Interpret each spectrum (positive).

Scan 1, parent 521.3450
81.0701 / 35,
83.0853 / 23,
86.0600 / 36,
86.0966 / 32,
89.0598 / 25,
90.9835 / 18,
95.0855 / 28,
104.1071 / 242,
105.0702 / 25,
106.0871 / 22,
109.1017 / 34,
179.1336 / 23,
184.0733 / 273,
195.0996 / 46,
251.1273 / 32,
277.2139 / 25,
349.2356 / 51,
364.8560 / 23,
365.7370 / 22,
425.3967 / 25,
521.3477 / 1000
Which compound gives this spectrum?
Low-mass fragments fit 109.1017 C8H13+, 106.0871 C4H12NO2+, 105.0702 C8H9+, 104.1071 C5H14NO+, 95.0855 C7H11+, 89.0598 C4H9O2+, 86.0966 C5H12N+, 86.0600 C4H8NO+, 83.0853 C6H11+, 81.0701 C6H9+. Commonly read as 104.1071 (choline), though other structures fit. Elutes at 6.9 min.

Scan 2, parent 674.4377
67.0547 / 93 <C5H7+>,
69.0704 / 214 <C5H9+>,
79.0545 / 47 <C6H7+>,
81.0702 / 246 <C6H9+>,
86.0966 / 901 <C5H12N+>,
93.0702 / 184 <C7H9+>,
95.0858 / 147 <C7H11+>,
97.0649 / 53 <C6H9O+>,
97.1014 / 122 <C7H13+>,
121.1013 / 355 <C9H13+>,
139.1121 / 841 <C9H15O+>,
146.9818 / 611,
157.1231 / 126 <C9H17O2+>,
184.0735 / 206 <C5H15NO4P+>,
213.1487 / 45 <C12H21O3+>,
227.1280 / 43 <C12H19O4+>,
341.2071 / 45,
469.3891 / 42 <C28H53O5+>,
491.3728 / 1000 <C30H51O5+>,
492.3724 / 164 <C30H53O3P+•>,
615.3652 / 310 <C32H56O9P+ (C3H9N lost)>,
674.4363 / 268 <C35H65NO9P+ (precursor)>
What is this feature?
Ion formula probably C35H65NO9P+. Elutes at 6.9 min.

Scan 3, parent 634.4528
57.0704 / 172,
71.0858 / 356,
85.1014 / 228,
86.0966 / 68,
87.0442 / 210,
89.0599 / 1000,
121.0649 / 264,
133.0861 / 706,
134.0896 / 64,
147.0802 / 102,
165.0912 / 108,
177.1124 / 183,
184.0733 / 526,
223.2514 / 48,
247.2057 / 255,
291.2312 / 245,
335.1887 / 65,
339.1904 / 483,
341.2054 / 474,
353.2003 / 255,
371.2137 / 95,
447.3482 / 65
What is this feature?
Low-mass fragments fit 133.0861 C6H13O3+, 121.0649 C8H9O+, 89.0599 C4H9O2+, 87.0442 C4H7O2+, 86.0966 C5H12N+, 85.1014 C6H13+, 71.0858 C5H11+, 57.0704 C4H9+. Commonly read as 133.0861 (polyethylene glycol unit), 89.0599 (polyethylene glycol unit), though other structures fit. Elutes at 6.9 min.
